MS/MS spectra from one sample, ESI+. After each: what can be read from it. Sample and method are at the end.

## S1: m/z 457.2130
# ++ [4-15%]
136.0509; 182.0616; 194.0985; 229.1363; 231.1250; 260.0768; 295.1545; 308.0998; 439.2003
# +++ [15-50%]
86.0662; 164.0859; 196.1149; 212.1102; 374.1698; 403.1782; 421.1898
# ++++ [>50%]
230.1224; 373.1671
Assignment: Precursor loses 2 H2O to 421.1898. Formula: undetermined. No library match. Elutes at 64 s.

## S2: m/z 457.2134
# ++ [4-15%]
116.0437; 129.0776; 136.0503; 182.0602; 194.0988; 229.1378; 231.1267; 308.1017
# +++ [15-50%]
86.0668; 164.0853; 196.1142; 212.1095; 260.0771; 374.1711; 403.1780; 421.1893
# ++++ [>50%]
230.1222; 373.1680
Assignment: Formula: undetermined. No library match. Elutes at 66 s.

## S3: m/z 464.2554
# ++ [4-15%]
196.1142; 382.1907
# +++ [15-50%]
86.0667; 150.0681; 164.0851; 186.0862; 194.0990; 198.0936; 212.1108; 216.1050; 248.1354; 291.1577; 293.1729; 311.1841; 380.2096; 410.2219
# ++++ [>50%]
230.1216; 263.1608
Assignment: Precursor loses 3 H2O to 410.2219. Formula: undetermined. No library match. Elutes at 65 s.

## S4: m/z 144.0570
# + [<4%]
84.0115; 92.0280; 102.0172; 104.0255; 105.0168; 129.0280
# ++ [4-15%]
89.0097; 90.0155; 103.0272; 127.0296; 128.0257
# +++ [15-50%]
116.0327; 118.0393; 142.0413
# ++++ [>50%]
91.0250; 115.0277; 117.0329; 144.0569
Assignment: Precursor loses NH3 to 127.0296. Formula: undetermined. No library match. Elutes at 57 s.

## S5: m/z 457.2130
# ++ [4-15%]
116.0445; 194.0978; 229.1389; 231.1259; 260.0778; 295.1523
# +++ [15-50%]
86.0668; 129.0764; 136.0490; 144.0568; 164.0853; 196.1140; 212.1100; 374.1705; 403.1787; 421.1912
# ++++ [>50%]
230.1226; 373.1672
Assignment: Precursor loses 2 H2O to 421.1912, 3 H2O to 403.1787. Formula: undetermined. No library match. Elutes at 70 s.

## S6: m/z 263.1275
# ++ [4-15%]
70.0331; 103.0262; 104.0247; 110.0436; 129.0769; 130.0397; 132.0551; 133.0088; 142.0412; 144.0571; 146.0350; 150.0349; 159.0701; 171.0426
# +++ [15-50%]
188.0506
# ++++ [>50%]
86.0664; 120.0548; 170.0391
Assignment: By mass alone: 132.0551 C7H6N3+, 130.0397 C7H4N3+, 120.0548 C6H6N3+. Formula: undetermined. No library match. Elutes at 64 s.

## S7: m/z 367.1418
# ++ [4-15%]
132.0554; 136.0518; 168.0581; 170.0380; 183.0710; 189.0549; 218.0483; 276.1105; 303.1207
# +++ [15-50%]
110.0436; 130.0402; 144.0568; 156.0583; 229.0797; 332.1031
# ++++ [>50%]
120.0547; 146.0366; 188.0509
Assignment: Precursor loses H2O + NH3 to 332.1031. By mass alone: 132.0554 C7H6N3+. Formula: undetermined. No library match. Elutes at 55 s.

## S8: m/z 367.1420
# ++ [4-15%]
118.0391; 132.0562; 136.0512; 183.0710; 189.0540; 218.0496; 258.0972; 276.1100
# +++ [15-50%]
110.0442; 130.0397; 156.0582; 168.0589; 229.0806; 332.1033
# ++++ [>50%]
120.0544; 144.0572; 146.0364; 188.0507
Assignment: Precursor loses H2O + NH3 to 332.1033. By mass alone: 130.0397 C7H4N3+, 118.0391 C6H4N3+. Formula: undetermined. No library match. Elutes at 57 s.

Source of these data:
Sample origin: Connopus acervatus
Acquired on: impact HD
Extract: methanol
Setting: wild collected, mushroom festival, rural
Material: mushroom fruiting body tissue
Study: Mount Pisgah Mushrooms 2019 Samples
